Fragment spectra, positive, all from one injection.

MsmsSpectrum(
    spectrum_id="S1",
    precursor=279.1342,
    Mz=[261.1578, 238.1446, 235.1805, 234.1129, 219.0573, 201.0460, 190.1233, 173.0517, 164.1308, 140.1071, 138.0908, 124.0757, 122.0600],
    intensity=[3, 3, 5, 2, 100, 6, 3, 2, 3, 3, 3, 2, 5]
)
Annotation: Ion formula C14H19N2O4+; adduct and structure open. A better scan would help confirm this. Observed at 257 s.

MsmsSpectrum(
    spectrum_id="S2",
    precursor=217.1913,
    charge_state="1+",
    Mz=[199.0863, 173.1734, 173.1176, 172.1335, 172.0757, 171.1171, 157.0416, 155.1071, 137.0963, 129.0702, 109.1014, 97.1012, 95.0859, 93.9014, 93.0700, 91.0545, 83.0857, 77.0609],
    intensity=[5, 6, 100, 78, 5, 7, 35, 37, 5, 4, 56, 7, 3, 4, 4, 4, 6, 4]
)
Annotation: Possibly a dimer of the ion at 109.1014. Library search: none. Formula: undetermined. Precursor loses C2H7N to 172.1335. Low-mass fragments fit 172.1335 C9H18NO2+, 109.1014 C8H13+, 97.1012 C7H13+, 83.0857 C6H11+. Observed at 259 s.

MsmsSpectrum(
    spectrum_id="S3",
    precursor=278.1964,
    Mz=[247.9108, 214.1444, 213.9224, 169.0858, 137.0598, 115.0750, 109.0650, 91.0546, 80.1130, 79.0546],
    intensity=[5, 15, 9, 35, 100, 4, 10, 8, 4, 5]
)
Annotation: Best ion formula, uncertain: C13H28NO5+. This ion alone may not settle the call. Confidence 0.84. Observed at 323 s.
Assigned peaks: 79.0546 C6H7+; 91.0546 C7H7+; 109.0650 C7H9O+; 115.0750 C6H11O2+; 137.0598 C8H9O2+; 214.1444 C11H20NO3+ (loss of C2H8O2)

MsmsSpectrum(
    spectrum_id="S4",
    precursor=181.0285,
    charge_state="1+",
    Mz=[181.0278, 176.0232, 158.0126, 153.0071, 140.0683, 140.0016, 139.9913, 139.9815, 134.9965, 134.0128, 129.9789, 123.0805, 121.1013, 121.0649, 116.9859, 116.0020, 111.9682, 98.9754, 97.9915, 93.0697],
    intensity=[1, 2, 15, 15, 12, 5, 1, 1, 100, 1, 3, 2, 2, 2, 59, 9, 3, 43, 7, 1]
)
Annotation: Likely calcium adduct ion: CaC6H9N2O2+. Confidence 0.89. Observed at 300 s.

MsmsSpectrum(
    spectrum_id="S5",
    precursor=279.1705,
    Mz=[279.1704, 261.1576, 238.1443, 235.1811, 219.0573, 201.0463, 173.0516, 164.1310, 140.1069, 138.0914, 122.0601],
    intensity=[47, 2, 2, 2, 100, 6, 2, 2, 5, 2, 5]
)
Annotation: Ion formula C15H23N2O3+; adduct and structure open. A better scan would help confirm this. Observed at 259 s.

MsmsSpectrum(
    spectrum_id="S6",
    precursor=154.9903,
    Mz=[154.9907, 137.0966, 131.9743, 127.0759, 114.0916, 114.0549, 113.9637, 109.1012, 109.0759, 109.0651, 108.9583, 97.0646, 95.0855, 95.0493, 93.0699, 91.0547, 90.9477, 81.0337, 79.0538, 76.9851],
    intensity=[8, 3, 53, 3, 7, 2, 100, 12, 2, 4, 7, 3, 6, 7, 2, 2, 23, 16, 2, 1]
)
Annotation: Likely iron adduct ion: FeC4H7N2O+. Confidence 0.92. Observed at 297 s.

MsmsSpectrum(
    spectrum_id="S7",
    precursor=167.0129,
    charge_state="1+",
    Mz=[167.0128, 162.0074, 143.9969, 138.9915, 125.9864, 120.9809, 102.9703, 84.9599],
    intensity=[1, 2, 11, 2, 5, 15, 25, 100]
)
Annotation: Likely inorganic or metal-containing ion. Confidence 0.80. Observed at 344 s.

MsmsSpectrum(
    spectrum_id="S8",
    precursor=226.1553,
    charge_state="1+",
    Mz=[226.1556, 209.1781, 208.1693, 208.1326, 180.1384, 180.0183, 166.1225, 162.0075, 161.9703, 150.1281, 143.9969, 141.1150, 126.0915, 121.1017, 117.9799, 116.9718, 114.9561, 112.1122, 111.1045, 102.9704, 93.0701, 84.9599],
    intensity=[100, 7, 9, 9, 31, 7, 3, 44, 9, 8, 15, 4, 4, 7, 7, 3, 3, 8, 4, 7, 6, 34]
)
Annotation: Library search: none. Formula: undetermined. Low-mass fragments fit 166.1225 C10H16NO+, 150.1281 C10H16N+, 126.0915 C7H12NO+, 121.1017 C9H13+, 112.1122 C7H14N+, 93.0701 C7H9+. Observed at 254 s.

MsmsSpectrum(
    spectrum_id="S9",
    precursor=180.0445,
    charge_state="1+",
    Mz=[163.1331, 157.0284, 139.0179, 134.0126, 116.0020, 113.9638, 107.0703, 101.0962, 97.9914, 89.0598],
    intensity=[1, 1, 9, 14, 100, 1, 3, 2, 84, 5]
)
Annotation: Likely calcium adduct ion: CaC6H10N3O+. Confidence 0.90. Observed at 293 s.

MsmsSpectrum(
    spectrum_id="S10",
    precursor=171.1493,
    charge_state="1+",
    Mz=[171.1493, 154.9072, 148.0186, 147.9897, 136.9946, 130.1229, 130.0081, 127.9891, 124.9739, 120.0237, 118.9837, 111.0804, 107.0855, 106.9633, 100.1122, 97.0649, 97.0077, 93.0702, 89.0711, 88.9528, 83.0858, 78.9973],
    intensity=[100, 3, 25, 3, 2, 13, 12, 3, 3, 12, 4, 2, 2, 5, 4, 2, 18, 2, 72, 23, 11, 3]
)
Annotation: C9H19N2O+; most likely C9H18N2O as [M+H]+. No structure assigned. A better scan would help confirm this. Confidence 0.89. Observed at 339 s.
Assigned peaks: 83.0858 C6H11+ (loss of C3H8N2O); 89.0711 C3H9N2O+ (loss of C6H10); 100.1122 C6H14N+ (loss of C3H5NO); 130.1229 C7H16NO+ (loss of C2H3N); 171.1493 C9H19N2O+ (precursor)

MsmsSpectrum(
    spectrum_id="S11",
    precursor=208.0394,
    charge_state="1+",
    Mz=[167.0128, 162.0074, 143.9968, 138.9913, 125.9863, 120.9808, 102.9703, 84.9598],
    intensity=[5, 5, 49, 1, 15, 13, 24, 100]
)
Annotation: Likely calcium adduct ion: CaC7H10N3O2+. Confidence 0.80. Observed at 281 s.

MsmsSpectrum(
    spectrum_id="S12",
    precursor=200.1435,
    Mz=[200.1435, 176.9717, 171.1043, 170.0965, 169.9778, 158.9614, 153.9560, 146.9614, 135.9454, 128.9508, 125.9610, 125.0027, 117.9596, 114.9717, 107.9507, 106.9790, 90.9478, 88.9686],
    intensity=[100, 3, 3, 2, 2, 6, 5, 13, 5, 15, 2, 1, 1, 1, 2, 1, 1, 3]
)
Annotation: Likely inorganic or metal-containing ion. Confidence 0.80. Observed at 333 s.

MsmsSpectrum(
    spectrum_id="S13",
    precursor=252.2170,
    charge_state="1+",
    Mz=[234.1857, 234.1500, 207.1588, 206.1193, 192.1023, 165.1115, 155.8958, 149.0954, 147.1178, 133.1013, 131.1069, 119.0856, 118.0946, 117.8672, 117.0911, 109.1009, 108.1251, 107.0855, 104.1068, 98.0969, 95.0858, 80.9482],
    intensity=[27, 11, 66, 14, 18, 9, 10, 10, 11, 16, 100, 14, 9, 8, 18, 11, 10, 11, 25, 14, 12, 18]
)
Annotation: Best ion formula, uncertain: C12H30NO4+. Confidence 0.52. Observed at 275 s.
Assigned peaks: 95.0858 C7H11+; 107.0855 C8H11+; 109.1009 C8H13+; 117.0911 C6H13O2+; 119.0856 C9H11+; 131.1069 C7H15O2+; 133.1013 C10H13+; 165.1115 C7H17O4+ (loss of C5H13N); 207.1588 C10H23O4+ (loss of C2H7N)

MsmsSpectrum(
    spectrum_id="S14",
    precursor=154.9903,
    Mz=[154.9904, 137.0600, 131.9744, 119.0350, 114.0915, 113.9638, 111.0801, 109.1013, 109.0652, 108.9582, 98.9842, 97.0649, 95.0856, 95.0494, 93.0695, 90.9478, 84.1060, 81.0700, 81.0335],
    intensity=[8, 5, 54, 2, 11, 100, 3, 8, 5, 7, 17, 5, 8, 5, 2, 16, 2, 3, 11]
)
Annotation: Likely iron adduct ion: FeC4H7N2O+. Confidence 0.92. Observed at 321 s.

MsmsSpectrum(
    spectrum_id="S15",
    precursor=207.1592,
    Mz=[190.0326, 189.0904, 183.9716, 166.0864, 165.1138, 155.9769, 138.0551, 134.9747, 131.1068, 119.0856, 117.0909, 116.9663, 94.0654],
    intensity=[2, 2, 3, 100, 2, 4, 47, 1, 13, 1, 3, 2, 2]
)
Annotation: Best ion formula, uncertain: C10H23O4+. A better scan would help confirm this. Much of the strong signal is not assigned to this ion. Observed at 280 s.

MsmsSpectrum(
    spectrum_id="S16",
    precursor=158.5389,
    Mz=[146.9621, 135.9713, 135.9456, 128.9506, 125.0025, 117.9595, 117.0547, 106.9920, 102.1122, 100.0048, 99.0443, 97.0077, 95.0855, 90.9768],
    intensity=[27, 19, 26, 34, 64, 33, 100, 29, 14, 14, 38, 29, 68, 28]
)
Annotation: Likely inorganic or metal-containing ion. Confidence 0.80. Observed at 303 s.

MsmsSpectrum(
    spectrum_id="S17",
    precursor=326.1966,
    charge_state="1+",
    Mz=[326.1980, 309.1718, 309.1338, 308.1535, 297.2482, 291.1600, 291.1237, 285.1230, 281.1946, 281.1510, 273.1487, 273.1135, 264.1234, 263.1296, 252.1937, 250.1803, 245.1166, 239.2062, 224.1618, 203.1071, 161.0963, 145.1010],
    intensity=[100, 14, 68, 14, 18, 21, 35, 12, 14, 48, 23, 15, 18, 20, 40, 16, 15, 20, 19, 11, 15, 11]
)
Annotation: Best ion formula, uncertain: C17H28NO5+. This spectrum alone may not be enough to confirm it. Observed at 253 s.

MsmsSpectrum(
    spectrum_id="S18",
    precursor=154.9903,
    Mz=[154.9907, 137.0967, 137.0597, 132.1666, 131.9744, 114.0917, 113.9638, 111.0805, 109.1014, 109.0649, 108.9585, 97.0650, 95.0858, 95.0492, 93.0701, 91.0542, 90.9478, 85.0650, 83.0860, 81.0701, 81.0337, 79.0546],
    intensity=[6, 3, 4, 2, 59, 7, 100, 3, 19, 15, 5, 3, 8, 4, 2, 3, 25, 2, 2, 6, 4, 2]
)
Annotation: Likely iron adduct ion: FeC4H7N2O+. Confidence 0.92. Observed at 261 s.

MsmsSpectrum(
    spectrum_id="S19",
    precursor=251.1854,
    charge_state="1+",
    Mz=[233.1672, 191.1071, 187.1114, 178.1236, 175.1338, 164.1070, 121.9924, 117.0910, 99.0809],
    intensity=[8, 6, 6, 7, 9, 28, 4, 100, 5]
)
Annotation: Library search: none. Candidate ion formulas, none certain: C12H27O5+ 0.56. Top candidate: [M+H]+ of C12H26O5. Under C12H27O5+: fragments: 175.1338 C9H19O3+, 117.0910 C6H13O2+, 99.0809 C6H11O+. Observed at 277 s.

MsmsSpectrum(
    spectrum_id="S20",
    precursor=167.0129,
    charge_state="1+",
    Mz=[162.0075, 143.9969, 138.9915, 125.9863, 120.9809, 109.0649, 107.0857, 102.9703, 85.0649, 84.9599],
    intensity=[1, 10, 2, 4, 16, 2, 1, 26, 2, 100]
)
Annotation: Likely inorganic or metal-containing ion. Confidence 0.80. Observed at 257 s.

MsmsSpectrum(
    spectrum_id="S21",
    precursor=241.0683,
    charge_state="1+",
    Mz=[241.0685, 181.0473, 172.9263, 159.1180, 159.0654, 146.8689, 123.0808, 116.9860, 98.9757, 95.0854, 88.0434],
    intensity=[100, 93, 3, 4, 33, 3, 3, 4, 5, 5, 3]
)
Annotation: Likely triacetin, CC(=O)OCC(COC(C)=O)OC(C)=O (C9H14O6, [M+Na]+). Confidence 0.88. Observed at 300 s.
Possible structures for C9H14O6 [M+Na]+ (probability): triacetin, CC(=O)OCC(COC(C)=O)OC(C)=O, p=0.88; other, p=0.12
Assigned peaks: 95.0854 C7H11+; 159.0654 C7H11O4+ (loss of C2H3NaO2); 181.0473 C7H10NaO4+ (loss of C2H4O2); 241.0685 C9H14NaO6+ (precursor)

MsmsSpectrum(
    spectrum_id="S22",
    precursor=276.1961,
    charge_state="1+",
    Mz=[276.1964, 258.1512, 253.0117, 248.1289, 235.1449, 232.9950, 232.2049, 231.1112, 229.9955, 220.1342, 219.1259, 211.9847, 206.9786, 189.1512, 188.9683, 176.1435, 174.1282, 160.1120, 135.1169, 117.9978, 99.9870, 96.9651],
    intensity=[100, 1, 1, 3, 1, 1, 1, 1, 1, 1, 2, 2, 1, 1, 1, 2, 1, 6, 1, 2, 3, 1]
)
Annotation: C17H26NO2+; most likely C17H25NO2 as [M+H]+. No structure assigned. Observed at 262 s.

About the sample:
Source given for the study: environmental samples
Instrument: Q Exactive
Study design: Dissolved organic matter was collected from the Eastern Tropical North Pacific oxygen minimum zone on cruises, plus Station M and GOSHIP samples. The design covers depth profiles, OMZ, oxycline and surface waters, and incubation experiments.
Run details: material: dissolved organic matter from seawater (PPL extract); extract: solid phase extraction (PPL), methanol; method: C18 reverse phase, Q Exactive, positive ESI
Project: Lab ETNP 2017 and 2018
Keywords: DOM, marine metabolomes
Repository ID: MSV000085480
